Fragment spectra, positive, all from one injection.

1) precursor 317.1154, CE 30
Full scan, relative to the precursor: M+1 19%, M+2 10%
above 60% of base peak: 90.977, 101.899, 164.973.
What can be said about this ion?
The ion is C16H22KO4+. Another ion of the same compound would help confirm this. Much of the strong signal is not assigned to this ion. tR 12.7 min.

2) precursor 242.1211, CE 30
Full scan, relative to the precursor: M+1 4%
above 60% of base peak: 242.121 [precursor]. 5-25%: 106.065 [C7H8N+], 182.063 [C9H12NOS+ (loss of C3H8O)]. below 5%: 196.079 [C10H14NOS+ (loss of C2H6O)], 198.095 [C10H16NOS+ (loss of C2H4O)], 214.090 [C10H16NO2S+ (loss of C2H4)].
Best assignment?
Best ion formula, uncertain: C12H20NO2S+. The call may need more than this one scan. tR 12.7 min.

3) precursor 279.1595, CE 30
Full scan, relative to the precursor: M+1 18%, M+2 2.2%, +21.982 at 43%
above 60% of base peak: 149.023 [C8H5O3+]. below 5%: 205.086.
What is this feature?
[M+H]+ of C16H22O4; a weak lead is Dibutyl phthalate, CCCCOC(=O)c1ccccc1C(=O)OCCCC or something close to it. Class: Benzene and substituted derivatives. tR 12.7 min.
Structure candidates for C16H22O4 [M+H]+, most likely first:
- Dibutyl phthalate, CCCCOC(=O)c1ccccc1C(=O)OCCCC (44%)
- Diisobutyl phthalate, CC(C)COC(=O)c1ccccc1C(=O)OCC(C)C (7%)
- Octyl hydrogen phthalate, CCCCCCCCOC(=O)c1ccccc1C(=O)O (5%)
- not listed (44%)

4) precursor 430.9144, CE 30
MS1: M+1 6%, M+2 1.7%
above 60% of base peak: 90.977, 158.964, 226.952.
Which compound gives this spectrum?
Reads as salt cluster ion (C6H6O12Na7+). tR 12.7 min.

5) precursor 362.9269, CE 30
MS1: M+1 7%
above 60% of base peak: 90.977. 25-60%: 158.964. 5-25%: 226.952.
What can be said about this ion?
Likely inorganic or metal-containing ion. tR 12.7 min.

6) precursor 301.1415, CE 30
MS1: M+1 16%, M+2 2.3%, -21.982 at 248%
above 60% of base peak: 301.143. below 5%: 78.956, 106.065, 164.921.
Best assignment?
Best ion formula, uncertain: C16H22NaO4+. This scan alone may not settle the call. tR 12.7 min.

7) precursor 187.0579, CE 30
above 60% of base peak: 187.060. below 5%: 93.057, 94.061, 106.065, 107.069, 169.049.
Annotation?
Not annotated. The spectrum may be mixed. tR 12.7 min.

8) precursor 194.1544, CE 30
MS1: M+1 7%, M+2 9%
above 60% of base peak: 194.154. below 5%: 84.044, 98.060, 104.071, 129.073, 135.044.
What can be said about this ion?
The ion is C12H20NO+. This scan alone may not settle the call. tR 12.7 min.

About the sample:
Source: Arabidopsis thaliana
Acquired on: Thermo Q Exactive HF hybrid Orbitrap
Method: lipidomics, CSH C18, positive mode
Material: plant tissue
Study: Arabidopsis Nit1 knockout metabolomics
